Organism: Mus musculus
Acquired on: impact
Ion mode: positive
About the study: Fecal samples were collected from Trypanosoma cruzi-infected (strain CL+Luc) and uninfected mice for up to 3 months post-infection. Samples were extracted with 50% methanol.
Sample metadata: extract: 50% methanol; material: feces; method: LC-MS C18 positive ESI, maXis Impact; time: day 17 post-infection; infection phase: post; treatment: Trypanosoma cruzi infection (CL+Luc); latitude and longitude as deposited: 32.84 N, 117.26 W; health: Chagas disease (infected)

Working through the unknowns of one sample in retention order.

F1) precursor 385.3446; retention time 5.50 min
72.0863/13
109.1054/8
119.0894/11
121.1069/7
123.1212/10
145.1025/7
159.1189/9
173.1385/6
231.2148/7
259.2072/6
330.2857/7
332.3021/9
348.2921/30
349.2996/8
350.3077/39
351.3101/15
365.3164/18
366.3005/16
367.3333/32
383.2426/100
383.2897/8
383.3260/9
Likely formula C22H44N2O3 ([M+H]+, ion C22H45N2O3+). Much of the strong signal is not assigned to this ion.

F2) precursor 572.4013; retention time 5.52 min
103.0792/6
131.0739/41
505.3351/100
Composition C27H58NO11+; not identified further. This scan alone may not settle the call.

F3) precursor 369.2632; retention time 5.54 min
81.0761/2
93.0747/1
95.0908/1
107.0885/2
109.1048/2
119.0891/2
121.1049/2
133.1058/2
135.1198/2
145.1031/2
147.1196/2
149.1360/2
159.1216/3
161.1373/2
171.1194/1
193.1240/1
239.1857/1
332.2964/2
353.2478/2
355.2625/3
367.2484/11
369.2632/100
Ion formula probably C21H37O5+. This ion alone may not settle the call.

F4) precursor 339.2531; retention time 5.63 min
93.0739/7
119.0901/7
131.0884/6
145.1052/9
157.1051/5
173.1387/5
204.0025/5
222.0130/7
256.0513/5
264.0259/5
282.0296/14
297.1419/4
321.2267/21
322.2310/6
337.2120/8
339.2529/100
Composition C18H36NaO4+; not identified further. This ion alone may not settle the call.

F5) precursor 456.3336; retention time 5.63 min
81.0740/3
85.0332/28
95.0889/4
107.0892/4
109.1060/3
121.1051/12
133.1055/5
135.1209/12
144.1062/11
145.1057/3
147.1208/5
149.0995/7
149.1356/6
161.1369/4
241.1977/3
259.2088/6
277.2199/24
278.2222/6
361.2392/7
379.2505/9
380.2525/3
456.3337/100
Ion formula probably C25H46NO6+.

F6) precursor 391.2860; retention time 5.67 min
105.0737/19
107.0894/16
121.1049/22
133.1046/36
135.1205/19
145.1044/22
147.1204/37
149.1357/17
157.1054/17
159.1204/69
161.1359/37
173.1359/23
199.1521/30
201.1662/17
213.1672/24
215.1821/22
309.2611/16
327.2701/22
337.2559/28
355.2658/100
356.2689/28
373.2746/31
Composition C24H39O4+; not identified further. This scan alone may not settle the call. Much of the strong signal is not assigned to this ion.

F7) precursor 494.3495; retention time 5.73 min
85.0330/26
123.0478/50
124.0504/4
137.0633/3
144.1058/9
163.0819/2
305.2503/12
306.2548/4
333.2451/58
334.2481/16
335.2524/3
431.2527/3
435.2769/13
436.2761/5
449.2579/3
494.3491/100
Ion formula probably C28H48NO6+. This scan alone may not settle the call.

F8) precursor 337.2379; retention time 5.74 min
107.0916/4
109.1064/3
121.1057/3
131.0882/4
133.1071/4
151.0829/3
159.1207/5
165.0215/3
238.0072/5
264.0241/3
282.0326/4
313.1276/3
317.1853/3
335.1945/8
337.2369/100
Ion formula probably C20H33O4+. This scan alone may not settle the call.
